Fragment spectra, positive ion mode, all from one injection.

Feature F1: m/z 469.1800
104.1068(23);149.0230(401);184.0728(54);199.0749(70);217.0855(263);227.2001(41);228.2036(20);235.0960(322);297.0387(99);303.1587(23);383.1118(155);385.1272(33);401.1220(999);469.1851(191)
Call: Ranked ion formulas (unconfirmed): C21H29N2O10+ 0.27. Retention 13.7 min.

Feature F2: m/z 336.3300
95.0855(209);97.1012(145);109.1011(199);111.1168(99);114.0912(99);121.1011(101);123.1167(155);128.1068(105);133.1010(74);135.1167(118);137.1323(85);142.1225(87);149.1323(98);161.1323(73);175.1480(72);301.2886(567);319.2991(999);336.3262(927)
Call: Fragments with one fitting formula: 135.1167 C10H15+, 133.1010 C10H13+, 123.1167 C9H15+, 121.1011 C9H13+, 111.1168 C8H15+, 109.1011 C8H13+, 97.1012 C7H13+, 95.0855 C7H11+. Retention 23.9 min.

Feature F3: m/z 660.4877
95.0855(25);97.1011(39);103.0386(40);111.0438(85) <C6H7O2+>;113.0590(25);117.0909(156) <C6H13O2+>;129.0541(58) <C6H9O3+>;131.0696(30);133.0854(999) <C6H13O3+>;140.1432(38);141.1632(24);169.0859(25);177.1115(196) <C8H17O4+>;211.1326(42) <C12H19O3+>;227.2003(77) <C14H27O2+>;229.1424(36)
Call: [M+NH4]+ of C32H66O12; a weak lead is CCCCCCCCCCOCCOCCOCCOCCOCCOCCOCCOCCOCCOCCOCCO or something close to it. Retention 13.3 min.
Candidates for C32H66O12 [M+NH4]+, with the chance of each: 0.37 CCCCCCCCCCOCCOCCOCCOCCOCCOCCOCCOCCOCCOCCOCCO; 0.03 CC(C)CCCCCCCOCCOCCOCCOCCOCCOCCOCCOCCOCCOCCOCCO; 0.60 not listed

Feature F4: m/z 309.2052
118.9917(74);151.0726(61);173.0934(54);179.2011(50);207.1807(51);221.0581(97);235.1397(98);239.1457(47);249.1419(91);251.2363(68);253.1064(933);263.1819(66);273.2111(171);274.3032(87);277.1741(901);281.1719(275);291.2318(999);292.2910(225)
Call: Ion formula C18H29O4+; adduct and structure open. This scan alone may not settle the call. Much of the strong signal is not assigned to this ion. Retention 16.6 min.

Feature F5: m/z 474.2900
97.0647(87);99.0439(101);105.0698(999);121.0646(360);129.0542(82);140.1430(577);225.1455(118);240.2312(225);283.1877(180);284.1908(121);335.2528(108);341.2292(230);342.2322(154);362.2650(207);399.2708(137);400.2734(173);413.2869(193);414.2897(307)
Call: Fragments with one fitting formula: 140.1430 C9H18N+, 105.0698 C8H9+. Retention 6.9 min.

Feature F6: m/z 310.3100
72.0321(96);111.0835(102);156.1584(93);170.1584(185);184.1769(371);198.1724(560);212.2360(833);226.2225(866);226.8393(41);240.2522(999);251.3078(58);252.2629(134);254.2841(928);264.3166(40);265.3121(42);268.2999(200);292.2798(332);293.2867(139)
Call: Ion formula probably C20H40NO+. Much of the strong signal is not assigned to this ion. Retention 19.3 min.

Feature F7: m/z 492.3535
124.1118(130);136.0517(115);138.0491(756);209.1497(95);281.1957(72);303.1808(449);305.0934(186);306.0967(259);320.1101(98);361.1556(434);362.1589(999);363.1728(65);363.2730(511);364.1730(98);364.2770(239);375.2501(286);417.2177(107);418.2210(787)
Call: Fragments with one fitting formula: 124.1118 C8H14N+. Retention 15.9 min.

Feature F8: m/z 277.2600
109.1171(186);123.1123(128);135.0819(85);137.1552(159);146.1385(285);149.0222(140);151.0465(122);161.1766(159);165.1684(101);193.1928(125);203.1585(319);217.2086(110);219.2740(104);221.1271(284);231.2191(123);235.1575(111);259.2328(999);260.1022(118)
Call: Losses from the precursor: C2H6O to 231.2191. Fragments with one fitting formula: 161.1766 C7H21N4+. Retention 18.7 min.

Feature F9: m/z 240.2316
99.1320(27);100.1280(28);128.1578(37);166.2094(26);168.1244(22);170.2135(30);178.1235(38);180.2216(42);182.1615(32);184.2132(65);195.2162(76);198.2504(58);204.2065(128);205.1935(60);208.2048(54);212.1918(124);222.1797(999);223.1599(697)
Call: Ion formula probably C15H30NO+. Much of the strong signal is not assigned to this ion. Retention 6.9 min.

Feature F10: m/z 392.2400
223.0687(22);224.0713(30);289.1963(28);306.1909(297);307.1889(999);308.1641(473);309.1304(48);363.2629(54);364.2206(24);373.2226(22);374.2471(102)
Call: Ranked ion formulas (unconfirmed): C22H34NO5+ 0.09. Retention 14.0 min.

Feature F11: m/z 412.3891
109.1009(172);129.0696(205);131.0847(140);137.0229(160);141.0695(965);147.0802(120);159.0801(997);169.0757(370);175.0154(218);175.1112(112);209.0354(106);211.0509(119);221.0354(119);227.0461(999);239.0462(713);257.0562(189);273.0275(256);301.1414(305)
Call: Fragments with one fitting formula: 141.0695 C11H9+, 131.0847 C10H11+, 129.0696 C10H9+, 109.1009 C8H13+. Retention 24.0 min.

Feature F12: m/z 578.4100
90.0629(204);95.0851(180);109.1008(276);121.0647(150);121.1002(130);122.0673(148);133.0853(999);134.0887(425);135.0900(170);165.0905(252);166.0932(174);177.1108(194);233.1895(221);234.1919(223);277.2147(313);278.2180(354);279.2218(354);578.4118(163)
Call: Fragments with one fitting formula: 121.1002 C9H13+, 109.1008 C8H13+, 95.0851 C7H11+. Retention 13.6 min.

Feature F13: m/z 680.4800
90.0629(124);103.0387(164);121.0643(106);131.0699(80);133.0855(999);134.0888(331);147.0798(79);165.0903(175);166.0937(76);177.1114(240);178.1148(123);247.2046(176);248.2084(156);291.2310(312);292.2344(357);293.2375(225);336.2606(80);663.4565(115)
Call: Losses from the precursor: NH3 to 663.4565. Fragments with one fitting formula: 103.0387 C4H7O3+. Retention 15.8 min.

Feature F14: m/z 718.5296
97.1010(47) <C7H13+>;99.1165(33);113.1323(24);117.0908(150) <C6H13O2+>;131.0699(56) <C6H11O3+>;133.0855(999) <C6H13O3+>;155.1789(41) <C11H23+>;175.0959(33);177.1117(268) <C8H17O4+>;184.0730(46);221.1373(34);243.2310(42) <C15H31O2+>
Call: [M+NH4]+ of C35H72O13; a weak lead is CCCCCCCCCCCOCCOCCOCCOCCOCCOCCOCCOCCOCCOCCOCCOCCO or something close to it. Class: Organooxygen compounds. Retention 15.1 min.
Candidates for C35H72O13 [M+NH4]+, with the chance of each: 0.43 CCCCCCCCCCCOCCOCCOCCOCCOCCOCCOCCOCCOCCOCCOCCOCCO; 0.57 not listed

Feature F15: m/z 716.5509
97.1010(57) <C7H13+>;111.1166(33);117.0906(124) <C6H13O2+>;131.0699(51) <C6H11O3+>;133.0855(999) <C6H13O3+>;135.1012(22);175.0955(27);177.1115(277) <C8H17O4+>;184.0726(71);221.1377(35);283.2625(89) <C18H35O2+>;285.2782(33)
Call: [M+NH4]+ of C36H74O12; a weak lead is CCCCCCCCCCCCCCOCCOCCOCCOCCOCCOCCOCCOCCOCCOCCOCCO or something close to it. Retention 21.7 min.
Candidates for C36H74O12 [M+NH4]+, with the chance of each: 0.45 CCCCCCCCCCCCCCOCCOCCOCCOCCOCCOCCOCCOCCOCCOCCOCCO; 0.55 not listed

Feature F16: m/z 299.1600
95.0853(42) <C7H11+>;97.1012(39);98.9840(292) <H4O4P+>;101.0959(356) <C6H13O+ (C6H15O5P lost)>;124.9995(133) <C2H6O4P+ (C10H22O2 lost)>;135.0802(41) <C9H11O+ (C3H17O5P lost)>;143.0099(379) <C2H8O5P+ (C10H20O lost)>;149.0592(219) <C9H9O2+ (C3H19O4P lost)>;173.0956(37);187.1111(44);199.0724(999) <C6H16O5P+ (C6H12O lost)>;215.1064(65);215.1425(38);243.1370(53);256.2625(104);257.1378(39);270.2783(630);271.2819(196)
Call: [M+H]+ of C12H27O6P; a weak lead is Bis(2-butoxyethyl) hydrogen phosphate, CCCCOCCOP(=O)(O)OCCOCCCC or something close to it. Retention 14.2 min.
Candidates for C12H27O6P [M+H]+, with the chance of each: 0.50 Bis(2-butoxyethyl) hydrogen phosphate, CCCCOCCOP(=O)(O)OCCOCCCC; 0.03 bis(1-butoxyethyl) hydrogen phosphate, CCCCOC(C)OP(=O)(O)OC(C)OCCCC; 0.47 not listed

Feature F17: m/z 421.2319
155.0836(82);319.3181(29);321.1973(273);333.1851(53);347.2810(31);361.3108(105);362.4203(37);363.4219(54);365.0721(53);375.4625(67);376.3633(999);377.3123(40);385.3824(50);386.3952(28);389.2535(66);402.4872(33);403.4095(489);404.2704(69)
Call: Ion formula C18H39NaO7P+; adduct and structure open. This scan alone may not settle the call. Much of the strong signal is not assigned to this ion. Retention 14.6 min.

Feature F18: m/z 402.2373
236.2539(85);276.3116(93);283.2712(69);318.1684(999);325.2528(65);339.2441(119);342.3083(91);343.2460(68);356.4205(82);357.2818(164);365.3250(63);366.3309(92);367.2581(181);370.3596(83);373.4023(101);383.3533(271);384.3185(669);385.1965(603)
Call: Ion formula probably C22H32N3O4+. Retention 17.9 min.

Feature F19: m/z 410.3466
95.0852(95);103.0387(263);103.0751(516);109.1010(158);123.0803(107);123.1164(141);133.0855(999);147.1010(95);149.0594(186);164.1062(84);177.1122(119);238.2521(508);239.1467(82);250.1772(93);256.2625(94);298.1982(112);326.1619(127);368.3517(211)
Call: Fragments with one fitting formula: 123.1164 C9H15+, 109.1010 C8H13+, 103.0387 C4H7O3+, 95.0852 C7H11+. Retention 16.8 min.

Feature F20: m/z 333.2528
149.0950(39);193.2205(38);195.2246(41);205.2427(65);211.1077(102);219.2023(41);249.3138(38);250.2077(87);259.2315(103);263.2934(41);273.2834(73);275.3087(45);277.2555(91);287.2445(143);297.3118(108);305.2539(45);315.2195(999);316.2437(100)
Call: Ranked ion formulas (unconfirmed): C20H33N2O2+ 0.09. Retention 11.3 min.

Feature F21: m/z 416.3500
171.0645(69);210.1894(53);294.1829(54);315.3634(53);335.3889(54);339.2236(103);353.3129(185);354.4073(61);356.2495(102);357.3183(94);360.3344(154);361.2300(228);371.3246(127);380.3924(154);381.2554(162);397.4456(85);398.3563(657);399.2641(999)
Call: Ion formula probably C27H46NO2+. Much of the strong signal is not assigned to this ion. Retention 22.0 min.

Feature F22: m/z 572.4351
99.1167(30);117.0909(114) <C6H13O2+>;131.0699(32);133.0856(999) <C6H13O3+>;135.1012(21);140.1431(29);141.1635(49) <C10H21+>;177.1118(269) <C8H17O4+>;185.1896(33);221.1377(42) <C10H21O5+>;229.2157(79) <C14H29O2+>;273.2422(34);415.2522(21);459.3548(34)
Call: [M+NH4]+ of C28H58O10; a weak lead is CCCCCCCCCCOCCOCCOCCOCCOCCOCCOCCOCCOCCO or something close to it. Retention 13.4 min.
Candidates for C28H58O10 [M+NH4]+, with the chance of each: 0.50 CCCCCCCCCCOCCOCCOCCOCCOCCOCCOCCOCCOCCO; 0.05 CC(C)CCCCCCCOCCOCCOCCOCCOCCOCCOCCOCCOCCO; 0.45 not listed

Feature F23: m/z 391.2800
95.0855(264) <C7H11+>;97.0645(158) <C6H9O+>;97.1010(223) <C7H13+>;109.1009(560) <C8H13+>;111.1166(178) <C8H15+>;119.0850(150) <C9H11+>;123.0802(221) <C8H11O+>;123.1166(505) <C9H15+>;125.0958(234) <C8H13O+>;137.1323(242) <C10H17+>;148.9900(528);149.0229(484) <C8H5O3+>;149.0591(322) <C9H9O2+>;149.1322(188) <C11H17+>;151.1478(342) <C11H19+>;167.0004(999);191.1798(149) <C14H23+>;373.3088(241)
Call: C24H39O4+; most likely C24H38O4 as [M+H]+. No structure assigned. Retention 21.2 min.

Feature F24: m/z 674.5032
97.1011(41) <C7H13+>;99.1166(32);117.0908(136) <C6H13O2+>;131.0700(54) <C6H11O3+>;133.0855(999) <C6H13O3+>;155.1788(41) <C11H23+>;175.0961(23);177.1116(262) <C8H17O4+>;221.1373(33);243.2313(45) <C15H31O2+>
Call: [M+NH4]+ of C33H68O12; a weak lead is CCCCCCCCCCCOCCOCCOCCOCCOCCOCCOCCOCCOCCOCCOCCO or something close to it. Retention 15.2 min.
Candidates for C33H68O12 [M+NH4]+, with the chance of each: 0.51 CCCCCCCCCCCOCCOCCOCCOCCOCCOCCOCCOCCOCCOCCOCCO; 0.49 not listed

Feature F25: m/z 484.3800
99.1167(33);117.0908(75) <C6H13O2+>;133.0856(999) <C6H13O3+>;141.1634(66) <C10H21+>;177.1117(351) <C8H17O4+>;185.1896(62) <C12H25O+>;221.1377(70) <C10H21O5+>;229.2157(171) <C14H29O2+>;239.1482(47) <C10H23O6+>;273.2418(96);283.1746(55) <C12H27O7+>;327.2007(218) <C14H31O8+ (C10H23N lost)>;423.3297(27);467.3568(228) <C24H51O8+ (NH3 lost)>
Call: [M+NH4]+ of C24H50O8; a weak lead is CCCCCCCCCCOCCOCCOCCOCCOCCOCCOCCO or something close to it. Retention 13.8 min.
Candidates for C24H50O8 [M+NH4]+, with the chance of each: 0.56 CCCCCCCCCCOCCOCCOCCOCCOCCOCCOCCO; 0.04 CC(C)CCCCCCCOCCOCCOCCOCCOCCOCCOCCO; 0.40 not listed

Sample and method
Species: Homo sapiens
Mass spectrometer: LTQ Orbitrap Velos
Run details: treatment: icMERS-CoV infection; method: lipidomics LC-MS/MS, HSST3 column, positive mode; time: 48 h; material: primary lung fibroblasts
Data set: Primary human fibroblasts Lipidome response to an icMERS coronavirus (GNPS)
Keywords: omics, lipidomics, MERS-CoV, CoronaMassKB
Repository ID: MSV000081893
